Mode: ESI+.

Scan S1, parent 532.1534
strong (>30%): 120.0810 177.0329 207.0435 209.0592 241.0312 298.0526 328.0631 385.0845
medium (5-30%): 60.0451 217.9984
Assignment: Low-mass fragments fit 120.0810 C8H10N+, 60.0451 C2H6NO+. Often a marker: 120.0810 (phenylalanine immonium); isomers are possible. No confident formula. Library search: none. Eluted at 217 s.

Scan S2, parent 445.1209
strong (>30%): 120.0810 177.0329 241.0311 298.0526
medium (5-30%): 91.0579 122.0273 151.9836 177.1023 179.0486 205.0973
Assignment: Likely formula C17H24N4O6S2 ([M+H]+, ion C17H25N4O6S2+). Estimated probability 0.80. Eluted at 218 s.
Peak formulas, by exact mass: 205.0973 C11H13N2O2+; 179.0486 C5H11N2O3S+; 177.1023 C10H13N2O+; 177.0329 C5H9N2O3S+; 151.9836 C3H6NO2S2+; 122.0273 C3H8NO2S+; 120.0810 C8H10N+; 91.0579 C4H11S+
Ranked candidates for C17H24N4O6S2 [M+H]+: NC(CSSCC(NC(=O)CNC(=O)C(N)Cc1ccccc1)C(=O)O)C(=O)O (in silico), p=10%; NC(CSSCC(NC(=O)C(N)Cc1ccccc1)C(=O)NCC(=O)O)C(=O)O (in silico), p=5%; NCC(=O)NC(Cc1ccccc1)C(=O)NC(CSSCC(N)C(=O)O)C(=O)O (in silico), p=4%; other, p=81%

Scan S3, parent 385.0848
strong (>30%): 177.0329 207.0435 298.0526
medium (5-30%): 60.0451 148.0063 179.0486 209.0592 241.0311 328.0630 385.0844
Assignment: Low-mass fragments fit 60.0451 C2H6NO+. No confident formula. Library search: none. Eluted at 223 s.

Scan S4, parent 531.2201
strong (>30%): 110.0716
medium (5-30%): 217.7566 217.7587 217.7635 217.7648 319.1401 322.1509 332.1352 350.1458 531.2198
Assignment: Low-mass fragments fit 110.0716 C5H8N3+. Often a marker: 110.0716 (histidine immonium); isomers are possible. No confident formula. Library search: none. Eluted at 252 s.

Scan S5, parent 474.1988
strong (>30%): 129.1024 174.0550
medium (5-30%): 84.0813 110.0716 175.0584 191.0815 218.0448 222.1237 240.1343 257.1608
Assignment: Low-mass fragments fit 129.1024 C6H13N2O+, 110.0716 C5H8N3+, 84.0813 C5H10N+. Often a marker: 110.0716 (histidine immonium); isomers are possible. No confident formula. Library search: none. Eluted at 253 s.

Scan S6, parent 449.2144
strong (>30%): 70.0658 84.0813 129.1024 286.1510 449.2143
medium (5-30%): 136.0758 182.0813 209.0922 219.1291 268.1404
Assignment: Likely formula C20H28N6O6 ([M+H]+, ion C20H29N6O6+). A better scan would help confirm this. Estimated probability 0.91. Eluted at 257 s.
Peak formulas, by exact mass: 449.2143 precursor; 268.1404 C11H18N5O3+; 209.0922 C10H13N2O3+; 182.0813 C9H12NO3+; 136.0758 C8H10NO+; 129.1024 C6H13N2O+; 84.0813 C5H10N+; 70.0658 C4H8N+

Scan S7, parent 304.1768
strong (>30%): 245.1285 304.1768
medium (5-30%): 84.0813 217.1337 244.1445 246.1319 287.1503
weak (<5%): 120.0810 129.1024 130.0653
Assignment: [M+H]+ of C15H21N5O2; probably N=C(N)NCCCC1NC(=O)C(Cc2ccccc2)NC1=O or a near isomer. Class: Carboxylic acids and derivatives. Estimated probability 0.75. Eluted at 263 s.
Peak formulas, by exact mass: 304.1768 precursor; 245.1285 C14H17N2O2+; 244.1445 C14H18N3O+; 217.1337 C13H17N2O+; 84.0813 C5H10N+
Ranked candidates for C15H21N5O2 [M+H]+: N=C(N)NCCCC1NC(=O)C(Cc2ccccc2)NC1=O, p=75%; other, p=25%

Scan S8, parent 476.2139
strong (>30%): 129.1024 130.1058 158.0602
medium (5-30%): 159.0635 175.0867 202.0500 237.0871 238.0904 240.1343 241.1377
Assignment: Tentative composition C22H30N5O7+. Estimated probability 0.75. Eluted at 266 s.
Peak formulas, by exact mass: 240.1343 C11H18N3O3+; 237.0871 C11H13N2O4+; 202.0500 C11H8NO3+; 175.0867 C10H11N2O+; 158.0602 C10H8NO+; 129.1024 C6H13N2O+
Ranked candidates for C22H29N5O7 [M+H]+: NCCCCC(NC(=O)C1CCC(=O)N1)C(=O)NC(CC1(O)C(=O)Nc2ccccc21)C(=O)O (in silico), p=19%; other, p=81%

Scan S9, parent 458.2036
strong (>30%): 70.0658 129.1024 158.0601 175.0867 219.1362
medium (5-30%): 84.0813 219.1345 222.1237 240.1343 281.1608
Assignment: Tentative composition C22H28N5O6+. This ion alone may not settle the call. Estimated probability 0.73. Eluted at 267 s.
Peak formulas, by exact mass: 240.1343 C11H18N3O3+; 222.1237 C11H16N3O2+; 219.1345 C9H19N2O4+; 175.0867 C10H11N2O+; 158.0601 C10H8NO+; 129.1024 C6H13N2O+; 84.0813 C5H10N+; 70.0658 C4H8N+

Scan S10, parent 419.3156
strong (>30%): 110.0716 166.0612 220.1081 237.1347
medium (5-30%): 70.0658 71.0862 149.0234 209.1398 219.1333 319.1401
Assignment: Low-mass fragments fit 166.0612 C7H8N3O2+, 149.0234 C8H5O3+, 110.0716 C5H8N3+, 71.0862 C5H11+, 70.0658 C4H8N+. Often a marker: 149.0234 (phthalate), 110.0716 (histidine immonium), 70.0658 (proline immonium); isomers are possible. No confident formula. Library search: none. Eluted at 269 s.

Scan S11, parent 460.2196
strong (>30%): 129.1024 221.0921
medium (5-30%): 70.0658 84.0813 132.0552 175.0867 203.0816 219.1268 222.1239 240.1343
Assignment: Likely formula C22H29N5O6 ([M+H]+, ion C22H30N5O6+). Class: Carboxylic acids and derivatives. Estimated probability 0.89. Eluted at 283 s.
Peak formulas, by exact mass: 240.1343 C11H18N3O3+; 222.1239 C11H16N3O2+; 221.0921 C11H13N2O3+; 219.1268 C13H17NO2+•; 203.0816 C11H11N2O2+; 175.0867 C10H11N2O+; 132.0552 C7H6N3+; 129.1024 C6H13N2O+; 84.0813 C5H10N+; 70.0658 C4H8N+
Ranked candidates for C22H29N5O6 [M+H]+: NCCCCC(NC(=O)C1CCC(=O)N1)C(=O)NC(Cc1c[nH]c2ccc(O)cc12)C(=O)O (in silico), p=17%; NCCCCC(NC(=O)C1CCC(=O)N1)C(=O)NC(CC1C(=O)Nc2ccccc21)C(=O)O (in silico), p=3%; other, p=80%

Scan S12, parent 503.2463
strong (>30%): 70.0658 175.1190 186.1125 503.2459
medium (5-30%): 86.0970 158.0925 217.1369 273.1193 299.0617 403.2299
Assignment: Low-mass fragments fit 158.0925 C6H12N3O2+, 86.0970 C5H12N+, 70.0658 C4H8N+. Often a marker: 86.0970 (leucine or isoleucine immonium), 70.0658 (proline immonium); isomers are possible. No confident formula. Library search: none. Eluted at 312 s.

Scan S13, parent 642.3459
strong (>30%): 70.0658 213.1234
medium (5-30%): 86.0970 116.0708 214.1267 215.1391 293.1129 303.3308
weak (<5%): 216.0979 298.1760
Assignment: Tentative composition C28H48N7O10+. Estimated probability 0.51. Eluted at 335 s.
Peak formulas, by exact mass: 216.0979 C8H14N3O4+; 215.1391 C10H19N2O3+; 213.1234 C10H17N2O3+; 116.0708 C5H10NO2+; 86.0970 C5H12N+; 70.0658 C4H8N+

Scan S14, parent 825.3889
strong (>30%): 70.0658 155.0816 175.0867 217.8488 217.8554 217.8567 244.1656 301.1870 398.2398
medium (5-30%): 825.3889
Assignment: Likely formula C38H52N10O11 ([M+H]+, ion C38H53N10O11+). Estimated probability 0.78. Eluted at 337 s.
Peak formulas, by exact mass: 825.3889 precursor; 398.2398 C17H36NO9+; 301.1870 C11H23N7O3+•; 244.1656 C11H22N3O3+; 175.0867 C10H11N2O+; 155.0816 C7H11N2O2+; 70.0658 C4H8N+

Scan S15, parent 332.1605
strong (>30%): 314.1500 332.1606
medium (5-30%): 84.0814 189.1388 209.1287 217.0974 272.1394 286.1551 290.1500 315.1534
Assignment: Likely formula C17H21N3O4 ([M+H]+, ion C17H22N3O4+). Estimated probability 0.82. Eluted at 348 s.
Peak formulas, by exact mass: 332.1606 precursor; 290.1500 C15H20N3O3+; 286.1551 C16H20N3O2+; 272.1394 C15H18N3O2+; 217.0974 C12H13N2O2+; 209.1287 C11H17N2O2+; 189.1388 C12H17N2+; 84.0814 C5H10N+

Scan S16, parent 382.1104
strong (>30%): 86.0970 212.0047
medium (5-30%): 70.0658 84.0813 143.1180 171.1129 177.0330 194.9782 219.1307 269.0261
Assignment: Low-mass fragments fit 143.1180 C7H15N2O+, 86.0970 C5H12N+, 84.0813 C5H10N+, 70.0658 C4H8N+. Often a marker: 86.0970 (leucine or isoleucine immonium), 70.0658 (proline immonium); isomers are possible. No confident formula. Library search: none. Eluted at 363 s.

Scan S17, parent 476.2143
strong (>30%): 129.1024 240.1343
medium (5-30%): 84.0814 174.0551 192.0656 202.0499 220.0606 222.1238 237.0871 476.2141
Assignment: Tentative composition C22H30N5O7+. Estimated probability 0.71. Eluted at 364 s.
Peak formulas, by exact mass: 476.2141 precursor; 240.1343 C11H18N3O3+; 237.0871 C11H13N2O4+; 222.1238 C11H16N3O2+; 220.0606 C11H10NO4+; 202.0499 C11H8NO3+; 192.0656 C10H10NO3+; 174.0551 C10H8NO2+; 129.1024 C6H13N2O+; 84.0814 C5H10N+

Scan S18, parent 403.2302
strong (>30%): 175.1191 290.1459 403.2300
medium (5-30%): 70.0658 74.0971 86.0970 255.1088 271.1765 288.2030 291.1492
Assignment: The ion is C16H31N6O6+. Eluted at 369 s.

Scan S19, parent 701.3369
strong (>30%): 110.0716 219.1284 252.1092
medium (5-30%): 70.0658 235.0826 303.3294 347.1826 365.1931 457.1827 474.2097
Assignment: Low-mass fragments fit 110.0716 C5H8N3+, 70.0658 C4H8N+. Often a marker: 110.0716 (histidine immonium); isomers are possible. No confident formula. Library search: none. Eluted at 375 s.

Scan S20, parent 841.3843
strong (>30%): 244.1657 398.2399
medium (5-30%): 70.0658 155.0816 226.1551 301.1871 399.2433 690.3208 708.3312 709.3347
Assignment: Low-mass fragments fit 155.0816 C7H11N2O2+, 70.0658 C4H8N+. Often a marker: 70.0658 (proline immonium); isomers are possible. No confident formula. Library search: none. Eluted at 377 s.

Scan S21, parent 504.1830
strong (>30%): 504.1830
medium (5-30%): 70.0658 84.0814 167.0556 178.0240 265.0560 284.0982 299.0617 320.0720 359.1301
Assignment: Low-mass fragments fit 84.0814 C5H10N+, 70.0658 C4H8N+. Often a marker: 84.0814 (lysine or pipecolate immonium), 70.0658 (proline immonium); isomers are possible. No confident formula. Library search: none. Eluted at 385 s.

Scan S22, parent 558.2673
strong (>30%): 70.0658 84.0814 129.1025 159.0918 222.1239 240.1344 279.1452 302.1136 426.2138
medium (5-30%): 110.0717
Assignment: Likely formula C26H35N7O7 ([M+H]+, ion C26H36N7O7+). Estimated probability 0.77. Eluted at 390 s.
Peak formulas, by exact mass: 426.2138 C19H30N4O7+•; 302.1136 C13H14N6O3+•; 240.1344 C11H18N3O3+; 222.1239 C11H16N3O2+; 159.0918 C10H11N2+; 129.1025 C6H13N2O+; 110.0717 C5H8N3+; 84.0814 C5H10N+; 70.0658 C4H8N+

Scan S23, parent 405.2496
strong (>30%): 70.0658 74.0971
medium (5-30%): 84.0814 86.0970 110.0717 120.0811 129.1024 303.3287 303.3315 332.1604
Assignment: Low-mass fragments fit 129.1024 C6H13N2O+, 120.0811 C8H10N+, 110.0717 C5H8N3+, 86.0970 C5H12N+, 84.0814 C5H10N+, 74.0971 C4H12N+, 70.0658 C4H8N+. Often a marker: 120.0811 (phenylalanine immonium), 110.0717 (histidine immonium), 84.0814 (lysine or pipecolate immonium); isomers are possible. Tentative formulas, best first: C21H33N4O4+ (69% of fragment height). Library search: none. Eluted at 407 s.

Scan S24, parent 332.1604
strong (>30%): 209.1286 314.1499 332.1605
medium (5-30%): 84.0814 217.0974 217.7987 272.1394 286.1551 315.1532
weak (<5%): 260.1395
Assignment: Likely formula C17H21N3O4 ([M+H]+, ion C17H22N3O4+). Estimated probability 0.82. Eluted at 414 s.
Peak formulas, by exact mass: 332.1605 precursor; 286.1551 C16H20N3O2+; 272.1394 C15H18N3O2+; 260.1395 C14H18N3O2+; 217.0974 C12H13N2O2+; 209.1286 C11H17N2O2+; 84.0814 C5H10N+

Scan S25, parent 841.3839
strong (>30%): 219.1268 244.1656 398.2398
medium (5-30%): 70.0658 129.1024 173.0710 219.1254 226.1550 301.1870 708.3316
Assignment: Low-mass fragments fit 129.1024 C6H13N2O+, 70.0658 C4H8N+. Often a marker: 70.0658 (proline immonium); isomers are possible. No confident formula. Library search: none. Eluted at 415 s.

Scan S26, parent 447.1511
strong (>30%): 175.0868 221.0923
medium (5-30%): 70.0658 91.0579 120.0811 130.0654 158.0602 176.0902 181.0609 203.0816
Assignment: Low-mass fragments fit 158.0602 C10H8NO+, 130.0654 C9H8N+, 120.0811 C8H10N+, 70.0658 C4H8N+. Often a marker: 130.0654 (indole methylene); isomers are possible. No confident formula. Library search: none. Eluted at 417 s.

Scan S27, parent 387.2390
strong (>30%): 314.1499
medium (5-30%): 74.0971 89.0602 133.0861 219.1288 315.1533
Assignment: Tentative composition C21H31N4O3+. Eluted at 418 s.

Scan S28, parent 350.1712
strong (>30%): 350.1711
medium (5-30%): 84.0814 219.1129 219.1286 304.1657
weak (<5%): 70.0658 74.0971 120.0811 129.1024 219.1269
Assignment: Likely formula C17H23N3O5 ([M+H]+, ion C17H24N3O5+). Estimated probability 0.82. Eluted at 427 s.
Peak formulas, by exact mass: 350.1711 precursor; 219.1269 C13H17NO2+•; 219.1129 C12H15N2O2+; 129.1024 C6H13N2O+; 120.0811 C8H10N+; 84.0814 C5H10N+; 74.0971 C4H12N+; 70.0658 C4H8N+

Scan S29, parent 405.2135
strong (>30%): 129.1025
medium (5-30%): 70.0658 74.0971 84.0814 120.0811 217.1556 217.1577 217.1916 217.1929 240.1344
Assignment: [M+H-H2O]+ of C20H30N4O6; a weak lead is Glu-Lys-Phe, NCCCCC(NC(=O)C(N)CCC(=O)O)C(=O)NC(Cc1ccccc1)C(=O)O or something close to it. Estimated probability 0.50. Eluted at 428 s.
Peak formulas, by exact mass: 240.1344 C11H18N3O3+; 217.1556 C10H21N2O3+; 129.1025 C6H13N2O+; 120.0811 C8H10N+; 84.0814 C5H10N+; 74.0971 C4H12N+; 70.0658 C4H8N+
Ranked candidates for C20H30N4O6 [M+H-H2O]+: Glu-Lys-Phe, NCCCCC(NC(=O)C(N)CCC(=O)O)C(=O)NC(Cc1ccccc1)C(=O)O, p=17%; other, p=83%

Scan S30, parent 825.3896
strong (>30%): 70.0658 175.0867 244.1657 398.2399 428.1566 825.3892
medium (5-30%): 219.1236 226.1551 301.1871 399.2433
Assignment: Tentative composition C38H53N10O11+. Estimated probability 0.82. Eluted at 432 s.
Peak formulas, by exact mass: 825.3892 precursor; 428.1566 C19H26NO10+; 398.2399 C17H36NO9+; 301.1871 C11H23N7O3+•; 244.1657 C11H22N3O3+; 226.1551 C11H20N3O2+; 219.1236 C10H19O5+; 175.0867 C10H11N2O+; 70.0658 C4H8N+

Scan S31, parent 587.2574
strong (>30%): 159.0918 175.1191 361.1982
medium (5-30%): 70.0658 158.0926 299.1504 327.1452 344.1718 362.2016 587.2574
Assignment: Low-mass fragments fit 159.0918 C10H11N2+, 158.0926 C6H12N3O2+, 70.0658 C4H8N+. Often a marker: 159.0918 (tryptophan immonium), 70.0658 (proline immonium); isomers are possible. No confident formula. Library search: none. Eluted at 447 s.

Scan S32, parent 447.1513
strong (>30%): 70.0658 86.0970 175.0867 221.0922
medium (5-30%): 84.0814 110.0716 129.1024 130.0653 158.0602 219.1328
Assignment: Low-mass fragments fit 158.0602 C10H8NO+, 130.0653 C9H8N+, 129.1024 C6H13N2O+, 110.0716 C5H8N3+, 86.0970 C5H12N+, 84.0814 C5H10N+, 70.0658 C4H8N+. Often a marker: 130.0653 (indole methylene), 86.0970 (leucine or isoleucine immonium), 70.0658 (proline immonium); isomers are possible. No confident formula. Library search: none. Eluted at 453 s.

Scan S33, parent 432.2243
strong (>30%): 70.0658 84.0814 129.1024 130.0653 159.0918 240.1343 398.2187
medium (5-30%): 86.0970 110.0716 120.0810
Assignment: Tentative composition C21H30N5O5+. Estimated probability 0.82. Eluted at 460 s.
Peak formulas, by exact mass: 240.1343 C11H18N3O3+; 159.0918 C10H11N2+; 130.0653 C9H8N+; 129.1024 C6H13N2O+; 120.0810 C8H10N+; 110.0716 C5H8N3+; 86.0970 C5H12N+; 84.0814 C5H10N+; 70.0658 C4H8N+

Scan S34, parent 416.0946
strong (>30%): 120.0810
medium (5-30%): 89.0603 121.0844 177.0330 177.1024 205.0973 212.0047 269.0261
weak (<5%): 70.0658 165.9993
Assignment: Tentative formulas, best first: C16H22N3O6S2+ (95% of fragment height). Top candidate: [M+H]+ of C16H21N3O6S2. If C16H22N3O6S2+: assigned ions: 205.0973 C11H13N2O2+, 177.1024 C10H13N2O+, 177.0330 C5H9N2O3S+, 165.9993 C4H8NO2S2+, 120.0810 C8H10N+, 89.0603 C4H9O2+, 70.0658 C4H8N+. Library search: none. Eluted at 469 s.

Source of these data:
Sample origin: Vipera
Acquired on: Q Exactive HF
Study design: Top-down proteomics of venoms from twelve Turkish viper species. Each venom was analysed native and after reduction with TCEP to characterise venom proteoforms including disulfide-bonded ones.
Preparation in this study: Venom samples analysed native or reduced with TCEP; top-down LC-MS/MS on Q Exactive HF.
Material: venom
Treatment: native (not reduced)
Dataset: Top-down venomics of 12 turkish viper species
